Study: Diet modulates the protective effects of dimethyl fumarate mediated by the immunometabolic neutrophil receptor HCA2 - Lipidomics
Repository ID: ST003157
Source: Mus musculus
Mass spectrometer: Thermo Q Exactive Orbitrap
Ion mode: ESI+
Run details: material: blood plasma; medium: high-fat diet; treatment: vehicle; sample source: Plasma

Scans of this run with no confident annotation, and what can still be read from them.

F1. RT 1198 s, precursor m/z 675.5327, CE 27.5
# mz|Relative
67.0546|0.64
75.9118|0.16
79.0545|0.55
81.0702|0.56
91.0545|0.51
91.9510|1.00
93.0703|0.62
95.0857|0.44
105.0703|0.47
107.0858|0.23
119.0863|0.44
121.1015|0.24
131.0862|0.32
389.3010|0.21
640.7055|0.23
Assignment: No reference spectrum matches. Formula: undetermined. By mass alone: 131.0862 C10H11+, 121.1015 C9H13+, 119.0863 C9H11+, 107.0858 C8H11+, 105.0703 C8H9+, 95.0857 C7H11+, 93.0703 C7H9+, 91.0545 C7H7+, 81.0702 C6H9+, 79.0545 C6H7+, 67.0546 C5H7+. Commonly read as 91.0545 (benzyl or tropylium), though other structures fit.

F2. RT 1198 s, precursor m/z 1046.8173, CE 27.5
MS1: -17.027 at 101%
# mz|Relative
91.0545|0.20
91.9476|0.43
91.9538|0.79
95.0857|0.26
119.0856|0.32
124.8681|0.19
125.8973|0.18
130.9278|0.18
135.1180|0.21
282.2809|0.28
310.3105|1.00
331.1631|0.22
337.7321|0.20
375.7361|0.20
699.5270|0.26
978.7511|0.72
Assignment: Tentative composition C67H109NNaO6+. Another ion of the same compound would help confirm this.
Annotated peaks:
  91.0545: C7H7+
  95.0857: C7H11+
  119.0856: C9H11+
  135.1180: C10H15+
  282.2809: C18H36NO+
  310.3105: C20H40NO+
  978.7511: C62H101NNaO6+ (loss of C5H8)

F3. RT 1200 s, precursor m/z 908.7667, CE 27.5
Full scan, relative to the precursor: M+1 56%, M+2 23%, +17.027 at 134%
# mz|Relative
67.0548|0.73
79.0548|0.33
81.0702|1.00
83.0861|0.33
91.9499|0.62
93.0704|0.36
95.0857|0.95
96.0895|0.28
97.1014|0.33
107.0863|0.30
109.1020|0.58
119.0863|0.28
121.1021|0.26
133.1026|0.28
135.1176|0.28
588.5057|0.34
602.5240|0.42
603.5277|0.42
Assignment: Tentative composition C58H102NO6+.
Annotated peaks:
  67.0548: C5H7+
  79.0548: C6H7+
  81.0702: C6H9+
  83.0861: C6H11+
  93.0704: C7H9+
  95.0857: C7H11+
  97.1014: C7H13+
  107.0863: C8H11+
  109.1020: C8H13+
  119.0863: C9H11+
  121.1021: C9H13+
  133.1026: C10H13+
  135.1176: C10H15+
  603.5277: C38H69NO4+•

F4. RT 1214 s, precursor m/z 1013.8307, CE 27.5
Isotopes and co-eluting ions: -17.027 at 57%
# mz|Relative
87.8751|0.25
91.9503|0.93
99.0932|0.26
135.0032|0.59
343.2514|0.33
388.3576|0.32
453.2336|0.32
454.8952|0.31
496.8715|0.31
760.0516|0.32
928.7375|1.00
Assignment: Tentative composition C65H109N2O6+. Another ion of the same compound would help confirm this.
Annotated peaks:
  99.0932: C5H11N2+
  135.0032: C2H3N2O5+
  388.3576: C26H46NO+
  928.7375: C60H98NO6+ (loss of C5H11N)

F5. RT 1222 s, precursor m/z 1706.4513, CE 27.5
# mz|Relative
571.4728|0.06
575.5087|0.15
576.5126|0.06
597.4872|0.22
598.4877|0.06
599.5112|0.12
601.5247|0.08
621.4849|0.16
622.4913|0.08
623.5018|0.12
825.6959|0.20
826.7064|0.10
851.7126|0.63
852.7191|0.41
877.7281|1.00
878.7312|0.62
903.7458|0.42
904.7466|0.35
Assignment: Tentative composition C110H193O12+. Another ion of the same compound would help confirm this. Much of the strong signal is not assigned to this ion.

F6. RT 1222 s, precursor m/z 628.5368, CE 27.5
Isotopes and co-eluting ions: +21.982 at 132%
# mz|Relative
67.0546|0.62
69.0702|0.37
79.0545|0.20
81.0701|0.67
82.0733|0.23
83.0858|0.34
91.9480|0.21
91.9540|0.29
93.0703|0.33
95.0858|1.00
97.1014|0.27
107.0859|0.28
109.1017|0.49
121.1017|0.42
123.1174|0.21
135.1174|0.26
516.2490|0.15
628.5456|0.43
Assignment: Tentative composition C41H71O4+.

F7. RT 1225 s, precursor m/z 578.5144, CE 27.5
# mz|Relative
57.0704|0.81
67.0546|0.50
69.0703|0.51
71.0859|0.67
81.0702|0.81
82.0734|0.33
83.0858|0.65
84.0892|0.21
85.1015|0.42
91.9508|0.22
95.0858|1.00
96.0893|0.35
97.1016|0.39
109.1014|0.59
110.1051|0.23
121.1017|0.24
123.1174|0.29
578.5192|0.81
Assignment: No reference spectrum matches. Formula candidates: C36H68NO4+, score 0.49. By mass alone: 123.1174 C9H15+, 121.1017 C9H13+, 109.1014 C8H13+, 97.1016 C7H13+, 95.0858 C7H11+, 85.1015 C6H13+, 83.0858 C6H11+, 81.0702 C6H9+, 71.0859 C5H11+, 69.0703 C5H9+, 67.0546 C5H7+, 57.0704 C4H9+.

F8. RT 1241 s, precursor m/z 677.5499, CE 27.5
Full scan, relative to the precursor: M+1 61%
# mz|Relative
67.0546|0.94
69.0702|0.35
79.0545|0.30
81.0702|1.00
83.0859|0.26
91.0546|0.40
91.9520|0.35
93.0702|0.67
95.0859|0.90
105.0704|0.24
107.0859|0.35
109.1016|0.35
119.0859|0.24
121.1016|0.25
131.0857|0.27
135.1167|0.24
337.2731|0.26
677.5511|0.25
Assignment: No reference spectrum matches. Formula candidates: C45H73O4+, score 0.42. By mass alone: 131.0857 C10H11+, 121.1016 C9H13+, 119.0859 C9H11+, 109.1016 C8H13+, 107.0859 C8H11+, 105.0704 C8H9+, 95.0859 C7H11+, 93.0702 C7H9+, 91.0546 C7H7+, 83.0859 C6H11+, 81.0702 C6H9+, 79.0545 C6H7+, 69.0702 C5H9+, 67.0546 C5H7+. Commonly read as 91.0546 (benzyl or tropylium), though other structures fit.

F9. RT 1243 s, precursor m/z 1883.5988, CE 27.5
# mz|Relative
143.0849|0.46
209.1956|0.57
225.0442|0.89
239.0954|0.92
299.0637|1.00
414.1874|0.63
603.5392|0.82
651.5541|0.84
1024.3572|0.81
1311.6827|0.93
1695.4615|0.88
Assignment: Tentative composition C122H212NO12+.
Annotated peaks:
  143.0849: C11H11+
  225.0442: C13H7NO3+•
  239.0954: C15H13NO2+•
  299.0637: C9H15O11+
  414.1874: C30H24NO+

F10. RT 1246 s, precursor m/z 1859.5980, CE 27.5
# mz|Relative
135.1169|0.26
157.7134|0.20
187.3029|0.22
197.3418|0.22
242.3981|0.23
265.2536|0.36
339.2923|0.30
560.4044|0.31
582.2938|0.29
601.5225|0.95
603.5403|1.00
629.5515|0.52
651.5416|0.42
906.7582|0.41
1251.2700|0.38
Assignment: The ion is C120H212NO12+. Another ion of the same compound would help confirm this. Much of the strong signal is not assigned to this ion.

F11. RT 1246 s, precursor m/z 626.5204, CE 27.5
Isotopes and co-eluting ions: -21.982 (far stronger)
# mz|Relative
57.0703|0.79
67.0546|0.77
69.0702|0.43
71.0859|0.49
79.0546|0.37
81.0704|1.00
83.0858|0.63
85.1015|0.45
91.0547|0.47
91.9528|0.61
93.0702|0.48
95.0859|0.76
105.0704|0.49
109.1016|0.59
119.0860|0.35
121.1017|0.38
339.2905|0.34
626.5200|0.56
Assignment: Tentative composition C41H69O4+.

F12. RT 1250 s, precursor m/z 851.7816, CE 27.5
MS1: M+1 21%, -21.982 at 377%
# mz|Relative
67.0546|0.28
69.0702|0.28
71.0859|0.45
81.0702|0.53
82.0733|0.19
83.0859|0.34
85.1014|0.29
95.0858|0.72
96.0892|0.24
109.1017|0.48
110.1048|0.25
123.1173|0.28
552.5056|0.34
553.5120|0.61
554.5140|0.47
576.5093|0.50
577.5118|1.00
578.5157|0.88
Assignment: Tentative composition C52H103N2O6+. Another ion of the same compound would help confirm this.
Annotated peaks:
  67.0546: C5H7+
  69.0702: C5H9+
  71.0859: C5H11+
  81.0702: C6H9+
  83.0859: C6H11+
  85.1014: C6H13+
  95.0858: C7H11+
  109.1017: C8H13+
  123.1173: C9H15+
  554.5140: C34H68NO4+
  577.5118: C36H67NO4+•
  578.5157: C36H68NO4+

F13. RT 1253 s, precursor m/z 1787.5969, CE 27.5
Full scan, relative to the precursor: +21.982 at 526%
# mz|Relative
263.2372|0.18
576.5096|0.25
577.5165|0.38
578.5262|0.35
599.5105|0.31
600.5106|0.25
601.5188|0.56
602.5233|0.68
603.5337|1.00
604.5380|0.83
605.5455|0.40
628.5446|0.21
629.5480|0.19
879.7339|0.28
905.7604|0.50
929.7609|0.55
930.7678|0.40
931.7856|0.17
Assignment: The ion is C114H212NO12+. Another ion of the same compound would help confirm this. Much of the strong signal is not assigned to this ion.

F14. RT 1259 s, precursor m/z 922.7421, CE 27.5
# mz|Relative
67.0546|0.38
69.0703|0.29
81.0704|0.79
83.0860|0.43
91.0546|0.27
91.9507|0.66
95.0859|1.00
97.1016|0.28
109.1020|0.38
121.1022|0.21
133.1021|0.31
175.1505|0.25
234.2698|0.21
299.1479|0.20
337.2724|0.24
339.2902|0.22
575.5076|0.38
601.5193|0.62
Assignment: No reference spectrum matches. Formula: undetermined. By mass alone: 133.1021 C10H13+, 121.1022 C9H13+, 109.1020 C8H13+, 97.1016 C7H13+, 95.0859 C7H11+, 91.0546 C7H7+, 83.0860 C6H11+, 81.0704 C6H9+, 69.0703 C5H9+, 67.0546 C5H7+. Commonly read as 91.0546 (benzyl or tropylium), though other structures fit. The spectrum may be mixed.

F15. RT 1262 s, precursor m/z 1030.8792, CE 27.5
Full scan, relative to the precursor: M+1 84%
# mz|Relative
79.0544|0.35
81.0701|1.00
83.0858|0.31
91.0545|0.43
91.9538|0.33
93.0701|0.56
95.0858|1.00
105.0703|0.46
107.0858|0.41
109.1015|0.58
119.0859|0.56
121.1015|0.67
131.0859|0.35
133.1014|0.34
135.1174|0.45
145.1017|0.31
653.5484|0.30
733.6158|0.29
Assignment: C67H116NO6+; most likely C67H112O6 as [M+NH4]+. No structure assigned. Class: Glycerolipids.
Annotated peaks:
  79.0544: C6H7+
  81.0701: C6H9+
  83.0858: C6H11+
  91.0545: C7H7+
  93.0701: C7H9+
  95.0858: C7H11+
  105.0703: C8H9+
  107.0858: C8H11+
  109.1015: C8H13+
  119.0859: C9H11+
  121.1015: C9H13+
  131.0859: C10H11+
  133.1014: C10H13+
  135.1174: C10H15+
  145.1017: C11H13+
  653.5484: C43H73O4+
  733.6158: C49H81O4+
